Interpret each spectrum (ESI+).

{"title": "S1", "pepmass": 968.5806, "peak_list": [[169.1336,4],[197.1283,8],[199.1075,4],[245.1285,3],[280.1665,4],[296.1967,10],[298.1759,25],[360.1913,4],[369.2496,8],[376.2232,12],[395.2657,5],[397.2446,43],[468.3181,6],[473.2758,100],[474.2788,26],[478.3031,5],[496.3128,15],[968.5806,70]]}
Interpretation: Tentatively CC(C)CC(NC(=O)C(Cc1ccccc1)NC(=O)C1CCCN1C(=O)C1CCCN1C(=O)C(NC(=O)C(NC(=O)C(NC(=O)C1CCCN1C(=O)C(N)C(C)O)C(C)C)C(C)C)C(C)C)C(=O)O or a related isomer (C49H77N9O11, [M+H]+). Likely class: Polypeptides. (p = 0.51). Retention 7.3 min.
Ranked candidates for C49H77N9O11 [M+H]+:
- CC(C)CC(NC(=O)C(Cc1ccccc1)NC(=O)C1CCCN1C(=O)C1CCCN1C(=O)C(NC(=O)C(NC(=O)C(NC(=O)C1CCCN1C(=O)C(N)C(C)O)C(C)C)C(C)C)C(C)C)C(=O)O 0.38
- something else 0.62
Assigned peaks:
- 197.1283 = C10H17N2O2+
- 199.1075 = C9H15N2O3+
- 296.1967 = C15H26N3O3+
- 968.5806 = C49H78N9O11+ (precursor)

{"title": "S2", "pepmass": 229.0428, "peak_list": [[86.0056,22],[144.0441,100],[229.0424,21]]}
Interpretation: Likely Indothiazinone, O=C(c1nccs1)c1c[nH]c2ccccc12 (C12H8N2OS, [M+H]+). (p = 0.80). Retention 8.0 min.
Ranked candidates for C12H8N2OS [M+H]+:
- Indothiazinone, O=C(c1nccs1)c1c[nH]c2ccccc12 0.80
- something else 0.20
Assigned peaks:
- 86.0056 = C3H4NS+
- 144.0441 = C9H6NO+ (loss of C3H3NS)
- 229.0424 = C12H9N2OS+ (precursor)

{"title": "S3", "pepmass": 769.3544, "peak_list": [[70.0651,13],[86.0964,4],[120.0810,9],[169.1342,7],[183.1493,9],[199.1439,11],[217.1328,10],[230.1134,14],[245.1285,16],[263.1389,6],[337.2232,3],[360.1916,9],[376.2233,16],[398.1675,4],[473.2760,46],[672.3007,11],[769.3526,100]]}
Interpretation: C39H50N6NaO9+; most likely C39H50N6O9 as [M+Na]+. No structure assigned. Likely class: Polypeptides. Another ion of the same compound would help confirm this. (p = 0.88). Retention 6.9 min.
Assigned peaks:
- 70.0651 = C4H8N+
- 86.0964 = C5H12N+
- 120.0810 = C8H10N+
- 169.1342 = C9H17N2O+
- 183.1493 = C10H19N2O+
- 769.3526 = C39H50N6NaO9+ (precursor)

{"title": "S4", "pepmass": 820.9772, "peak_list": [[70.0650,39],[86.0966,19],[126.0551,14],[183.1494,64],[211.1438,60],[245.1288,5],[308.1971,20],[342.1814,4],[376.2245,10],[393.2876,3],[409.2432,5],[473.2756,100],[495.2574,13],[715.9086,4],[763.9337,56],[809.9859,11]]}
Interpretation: Fragments with one fitting formula: 86.0966 C5H12N+, 70.0650 C4H8N+. Commonly read as 86.0966 (leucine or isoleucine immonium), 70.0650 (proline immonium), though other structures fit. Formula: undetermined. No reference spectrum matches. Retention 8.0 min.

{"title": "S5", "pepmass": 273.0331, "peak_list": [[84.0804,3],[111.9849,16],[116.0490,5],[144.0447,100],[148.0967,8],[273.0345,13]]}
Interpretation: C13H9N2O3S+; most likely C13H8N2O3S as [M+H]+. No structure assigned. Likely class: Indoles and derivatives. (p = 0.89). Retention 7.1 min.
Ranked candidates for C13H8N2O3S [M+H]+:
- Indolokine A5, O=C(O)c1csc(C(=O)c2c[nH]c3ccccc23)n1 0.35
- 1H-indole-3-carbonyl 1,3-thiazole-4-carboxylate, O=C(OC(=O)c1c[nH]c2ccccc12)c1cscn1 0.03
- something else 0.62
Assigned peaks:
- 111.9849 = C4H2NOS+
- 116.0490 = C8H6N+
- 144.0447 = C9H6NO+
- 273.0345 = C13H9N2O3S+ (precursor)

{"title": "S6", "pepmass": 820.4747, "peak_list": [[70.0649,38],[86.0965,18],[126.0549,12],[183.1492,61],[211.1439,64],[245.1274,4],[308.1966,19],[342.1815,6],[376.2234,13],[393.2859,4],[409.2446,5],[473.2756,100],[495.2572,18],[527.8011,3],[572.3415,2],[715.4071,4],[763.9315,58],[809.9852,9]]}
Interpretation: Fragments with one fitting formula: 86.0965 C5H12N+, 70.0649 C4H8N+. Commonly read as 86.0965 (leucine or isoleucine immonium), 70.0649 (proline immonium), though other structures fit. Formula: undetermined. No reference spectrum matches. Retention 8.0 min.

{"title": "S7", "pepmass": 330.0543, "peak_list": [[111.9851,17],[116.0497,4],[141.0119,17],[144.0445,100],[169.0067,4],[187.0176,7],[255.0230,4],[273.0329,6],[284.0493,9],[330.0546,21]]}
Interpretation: Likely Indolokine A3, O=C(O)CNC(=O)c1csc(C(=O)c2c[nH]c3ccccc23)n1 (C15H11N3O4S, [M+H]+). Likely class: Carboxylic acids and derivatives. (p = 0.79). Retention 7.3 min.
Ranked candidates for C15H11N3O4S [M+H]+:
- Indolokine A3, O=C(O)CNC(=O)c1csc(C(=O)c2c[nH]c3ccccc23)n1 0.79
- something else 0.21
Assigned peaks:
- 111.9851 = C4H2NOS+
- 141.0119 = C5H5N2OS+
- 144.0445 = C9H6NO+
- 255.0230 = C13H7N2O2S+ (loss of C2H5NO2)
- 273.0329 = C13H9N2O3S+ (loss of C2H3NO)
- 284.0493 = C14H10N3O2S+ (loss of CH2O2)
- 330.0546 = C15H12N3O4S+ (precursor)

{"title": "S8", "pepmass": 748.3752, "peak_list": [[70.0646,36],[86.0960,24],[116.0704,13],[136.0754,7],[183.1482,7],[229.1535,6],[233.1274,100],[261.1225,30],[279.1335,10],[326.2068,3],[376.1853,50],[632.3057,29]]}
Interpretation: C39H51N6O9+; most likely C39H50N6O9 as [M+H]+. No structure assigned. What was isolated is the M+1 isotope of that ion. (p = 0.82). Retention 7.1 min.

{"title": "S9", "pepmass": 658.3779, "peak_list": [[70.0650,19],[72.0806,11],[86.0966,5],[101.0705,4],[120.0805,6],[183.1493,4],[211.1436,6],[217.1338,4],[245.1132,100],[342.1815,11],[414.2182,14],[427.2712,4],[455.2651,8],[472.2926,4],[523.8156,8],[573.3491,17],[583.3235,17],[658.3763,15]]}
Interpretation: Fragments with one fitting formula: 72.0806 C4H10N+, 70.0650 C4H8N+. Commonly read as 70.0650 (proline immonium), though other structures fit. Formula: undetermined. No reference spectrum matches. Retention 7.6 min.

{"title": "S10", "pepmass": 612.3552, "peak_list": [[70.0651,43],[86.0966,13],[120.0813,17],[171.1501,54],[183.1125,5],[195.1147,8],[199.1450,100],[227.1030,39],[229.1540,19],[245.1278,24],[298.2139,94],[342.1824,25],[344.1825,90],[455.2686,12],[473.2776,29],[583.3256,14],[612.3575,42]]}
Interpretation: Fragments with one fitting formula: 120.0813 C8H10N+, 86.0966 C5H12N+, 70.0651 C4H8N+. Commonly read as 120.0813 (phenylalanine immonium), 70.0651 (proline immonium), though other structures fit. Formula: undetermined. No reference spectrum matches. Retention 7.2 min.

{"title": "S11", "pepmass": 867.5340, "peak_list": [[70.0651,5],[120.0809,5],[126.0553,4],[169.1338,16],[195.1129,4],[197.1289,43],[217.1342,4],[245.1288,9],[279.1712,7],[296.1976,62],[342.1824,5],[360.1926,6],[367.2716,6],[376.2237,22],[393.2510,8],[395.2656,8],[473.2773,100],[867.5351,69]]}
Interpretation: Tentative composition C45H71N8O9+. (p = 0.66). Retention 7.4 min.
Assigned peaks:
- 70.0651 = C4H8N+
- 120.0809 = C8H10N+
- 169.1338 = C9H17N2O+
- 195.1129 = C10H15N2O2+
- 197.1289 = C10H17N2O2+
- 867.5351 = C45H71N8O9+ (precursor)

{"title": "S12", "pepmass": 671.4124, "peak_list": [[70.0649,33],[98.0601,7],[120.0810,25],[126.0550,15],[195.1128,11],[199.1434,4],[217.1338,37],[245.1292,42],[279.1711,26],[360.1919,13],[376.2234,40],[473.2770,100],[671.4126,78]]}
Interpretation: Tentatively CC(C)CC(NC(=O)C(Cc1ccccc1)NC(=O)C1CCCN1C(=O)C1CCCN1C(=O)C(NC(=O)C(N)C(C)C)C(C)C)C(=O)O or a related isomer (C35H54N6O7, [M+H]+). Likely class: Polypeptides. (p = 0.52). Retention 7.2 min.
Ranked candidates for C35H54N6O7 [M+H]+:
- CC(C)CC(NC(=O)C(Cc1ccccc1)NC(=O)C1CCCN1C(=O)C1CCCN1C(=O)C(NC(=O)C(N)C(C)C)C(C)C)C(=O)O 0.28
- CCC(C)C(NC(=O)C(Cc1ccccc1)NC(=O)C1CCCN1C(=O)C1CCCN1C(=O)C(NC(=O)C(N)C(C)C)C(C)C)C(=O)O (in silico) 0.03
- something else 0.69
Assigned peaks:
- 70.0649 = C4H8N+
- 98.0601 = C5H8NO+
- 120.0810 = C8H10N+
- 126.0550 = C6H8NO2+
- 195.1128 = C10H15N2O2+
- 199.1434 = C10H19N2O2+
- 217.1338 = C13H17N2O+
- 245.1292 = C14H17N2O2+
- 473.2770 = C25H37N4O5+
- 671.4126 = C35H55N6O7+ (precursor)

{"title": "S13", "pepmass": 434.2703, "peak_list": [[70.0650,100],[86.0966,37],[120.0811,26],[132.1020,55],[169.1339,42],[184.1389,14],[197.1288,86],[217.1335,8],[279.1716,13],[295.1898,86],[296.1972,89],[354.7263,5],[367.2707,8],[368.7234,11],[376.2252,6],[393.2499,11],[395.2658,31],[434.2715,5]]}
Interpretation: Fragments with one fitting formula: 120.0811 C8H10N+, 86.0966 C5H12N+, 70.0650 C4H8N+. Commonly read as 120.0811 (phenylalanine immonium), 86.0966 (leucine or isoleucine immonium), 70.0650 (proline immonium), though other structures fit. Formula: undetermined. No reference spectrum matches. Retention 7.3 min.

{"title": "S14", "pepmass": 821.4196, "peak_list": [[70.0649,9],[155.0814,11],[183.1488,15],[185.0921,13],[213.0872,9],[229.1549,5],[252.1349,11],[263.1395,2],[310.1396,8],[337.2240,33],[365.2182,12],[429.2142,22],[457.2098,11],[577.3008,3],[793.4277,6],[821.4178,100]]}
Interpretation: C41H57N8O10+; most likely C41H56N8O10 as [M+H]+. No structure assigned. Likely class: Carboxylic acids and derivatives. (p = 0.89). Retention 7.4 min.
Assigned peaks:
- 70.0649 = C4H8N+
- 155.0814 = C7H11N2O2+
- 183.1488 = C10H19N2O+
- 185.0921 = C8H13N2O3+
- 229.1549 = C11H21N2O3+
- 252.1349 = C12H18N3O3+
- 263.1395 = C14H19N2O3+
- 793.4277 = C40H57N8O9+ (loss of CO)
- 821.4178 = C41H57N8O10+ (precursor)

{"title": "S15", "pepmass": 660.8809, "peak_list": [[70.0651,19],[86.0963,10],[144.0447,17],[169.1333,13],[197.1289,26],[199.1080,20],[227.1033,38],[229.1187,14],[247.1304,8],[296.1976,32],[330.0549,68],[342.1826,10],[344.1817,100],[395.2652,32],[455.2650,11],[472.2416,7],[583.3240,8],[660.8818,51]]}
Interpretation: Fragments with one fitting formula: 86.0963 C5H12N+, 70.0651 C4H8N+. Commonly read as 70.0651 (proline immonium), though other structures fit. Formula: undetermined. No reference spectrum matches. Retention 7.4 min.

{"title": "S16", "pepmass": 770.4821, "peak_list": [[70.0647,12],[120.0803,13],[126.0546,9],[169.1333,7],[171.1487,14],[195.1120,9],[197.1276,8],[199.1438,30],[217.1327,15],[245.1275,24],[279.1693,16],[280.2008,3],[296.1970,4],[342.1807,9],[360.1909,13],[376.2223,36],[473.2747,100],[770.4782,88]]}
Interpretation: C40H64N7O8+; most likely C40H63N7O8 as [M+H]+. No structure assigned. (p = 0.75). Retention 7.1 min.
Ranked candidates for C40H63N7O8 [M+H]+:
- CC(C)CC(NC(=O)C(Cc1ccccc1)NC(=O)C1CCCN1C(=O)C1CCCN1C(=O)C(NC(=O)C(NC(=O)C(N)C(C)C)C(C)C)C(C)C)C(=O)O (in silico) 0.14
- something else 0.86
Assigned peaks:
- 70.0647 = C4H8N+
- 120.0803 = C8H10N+
- 126.0546 = C6H8NO2+
- 169.1333 = C9H17N2O+
- 171.1487 = C9H19N2O+
- 195.1120 = C10H15N2O2+
- 197.1276 = C10H17N2O2+
- 199.1438 = C10H19N2O2+
- 217.1327 = C13H17N2O+
- 245.1275 = C14H17N2O2+
- 279.1693 = C15H23N2O3+
- 342.1807 = C19H24N3O3+
- 770.4782 = C40H64N7O8+ (precursor)

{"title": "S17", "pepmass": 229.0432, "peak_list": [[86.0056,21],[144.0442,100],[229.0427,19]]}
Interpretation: Likely Indothiazinone, O=C(c1nccs1)c1c[nH]c2ccccc12 (C12H8N2OS, [M+H]+). (p = 0.80). Retention 8.0 min.
Ranked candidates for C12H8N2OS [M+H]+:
- Indothiazinone, O=C(c1nccs1)c1c[nH]c2ccccc12 0.80
- something else 0.20
Assigned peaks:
- 86.0056 = C3H4NS+
- 144.0442 = C9H6NO+ (loss of C3H3NS)
- 229.0427 = C12H9N2OS+ (precursor)

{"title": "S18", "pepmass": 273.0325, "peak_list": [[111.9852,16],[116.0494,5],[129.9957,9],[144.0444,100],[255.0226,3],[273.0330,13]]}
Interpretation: Likely Indolokine A5, O=C(O)c1csc(C(=O)c2c[nH]c3ccccc23)n1 (C13H8N2O3S, [M+H]+). Likely class: Indoles and derivatives. (p = 0.74). Retention 7.5 min.
Ranked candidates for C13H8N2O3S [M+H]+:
- Indolokine A5, O=C(O)c1csc(C(=O)c2c[nH]c3ccccc23)n1 0.74
- 1H-indole-3-carbonyl 1,3-thiazole-4-carboxylate, O=C(OC(=O)c1c[nH]c2ccccc12)c1cscn1 0.03
- something else 0.23
Assigned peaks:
- 111.9852 = C4H2NOS+
- 116.0494 = C8H6N+
- 129.9957 = C4H4NO2S+
- 144.0444 = C9H6NO+
- 273.0330 = C13H9N2O3S+ (precursor)

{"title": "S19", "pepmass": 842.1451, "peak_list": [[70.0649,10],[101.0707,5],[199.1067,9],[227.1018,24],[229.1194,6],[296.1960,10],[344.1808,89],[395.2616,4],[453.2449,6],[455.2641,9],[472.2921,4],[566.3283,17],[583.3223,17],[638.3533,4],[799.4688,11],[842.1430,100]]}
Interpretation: Fragments with one fitting formula: 101.0707 C4H9N2O+, 70.0649 C4H8N+. Formula: undetermined. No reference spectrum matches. Retention 7.9 min.

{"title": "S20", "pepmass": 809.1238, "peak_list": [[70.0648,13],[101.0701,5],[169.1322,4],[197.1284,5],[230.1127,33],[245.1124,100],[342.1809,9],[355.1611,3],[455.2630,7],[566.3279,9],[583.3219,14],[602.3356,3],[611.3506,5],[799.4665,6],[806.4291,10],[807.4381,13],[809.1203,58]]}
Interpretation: Fragments with one fitting formula: 101.0701 C4H9N2O+, 70.0648 C4H8N+. Formula: undetermined. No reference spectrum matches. Retention 7.6 min.

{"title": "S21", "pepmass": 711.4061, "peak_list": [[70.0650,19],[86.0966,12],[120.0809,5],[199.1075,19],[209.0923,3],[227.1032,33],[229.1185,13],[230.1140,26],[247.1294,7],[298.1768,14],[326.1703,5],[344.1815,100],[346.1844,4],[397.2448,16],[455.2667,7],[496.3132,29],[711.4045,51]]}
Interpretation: Fragments with one fitting formula: 86.0966 C5H12N+, 70.0650 C4H8N+. Commonly read as 70.0650 (proline immonium), though other structures fit. Formula: undetermined. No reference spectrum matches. Retention 7.2 min.

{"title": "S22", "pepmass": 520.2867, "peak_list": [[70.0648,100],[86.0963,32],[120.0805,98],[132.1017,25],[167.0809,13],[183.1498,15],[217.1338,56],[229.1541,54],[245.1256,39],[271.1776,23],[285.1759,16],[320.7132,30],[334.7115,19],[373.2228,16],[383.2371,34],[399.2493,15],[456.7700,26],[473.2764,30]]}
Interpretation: Fragments with one fitting formula: 86.0963 C5H12N+, 70.0648 C4H8N+. Commonly read as 86.0963 (leucine or isoleucine immonium), 70.0648 (proline immonium), though other structures fit. Formula: undetermined. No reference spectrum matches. Retention 7.1 min.

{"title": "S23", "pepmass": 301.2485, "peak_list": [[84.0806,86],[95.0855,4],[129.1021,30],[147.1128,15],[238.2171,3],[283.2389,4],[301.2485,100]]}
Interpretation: [M+H]+ of C16H32N2O3; best candidate, uncertain: Lys-C10:0, CCCCCCCCCC(=O)NC(CCCCN)C(=O)O. Likely class: Carboxylic acids and derivatives. (p = 0.64). Retention 7.2 min.
Ranked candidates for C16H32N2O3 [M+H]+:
- Lys-C10:0, CCCCCCCCCC(=O)NC(CCCCN)C(=O)O 0.64
- something else 0.36
Assigned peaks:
- 84.0806 = C5H10N+
- 95.0855 = C7H11+
- 129.1021 = C6H13N2O+
- 147.1128 = C6H15N2O2+
- 283.2389 = C16H31N2O2+ (loss of H2O)
- 301.2485 = C16H33N2O3+ (precursor)

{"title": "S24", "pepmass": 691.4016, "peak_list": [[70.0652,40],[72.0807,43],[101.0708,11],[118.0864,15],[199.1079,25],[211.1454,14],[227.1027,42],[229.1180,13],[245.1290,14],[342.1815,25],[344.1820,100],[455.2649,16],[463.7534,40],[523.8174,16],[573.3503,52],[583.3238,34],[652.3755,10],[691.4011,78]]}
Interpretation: Fragments with one fitting formula: 118.0864 C5H12NO2+, 101.0708 C4H9N2O+, 72.0807 C4H10N+, 70.0652 C4H8N+. Commonly read as 70.0652 (proline immonium), though other structures fit. Formula: undetermined. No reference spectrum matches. Retention 7.8 min.

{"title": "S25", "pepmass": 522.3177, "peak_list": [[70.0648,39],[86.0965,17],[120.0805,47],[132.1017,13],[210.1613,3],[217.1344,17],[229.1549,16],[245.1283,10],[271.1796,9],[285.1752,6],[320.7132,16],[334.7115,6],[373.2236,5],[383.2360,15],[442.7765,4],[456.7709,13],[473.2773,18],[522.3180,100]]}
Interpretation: Fragments with one fitting formula: 86.0965 C5H12N+, 70.0648 C4H8N+. Commonly read as 86.0965 (leucine or isoleucine immonium), 70.0648 (proline immonium), though other structures fit. Formula: undetermined. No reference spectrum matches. Retention 7.2 min.

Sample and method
Sample origin: Burkholderia multivorans
Instrument: impact II
Sample metadata: medium: LB; time: 48 h; strain: CF1; extract: solid-phase extraction
Project: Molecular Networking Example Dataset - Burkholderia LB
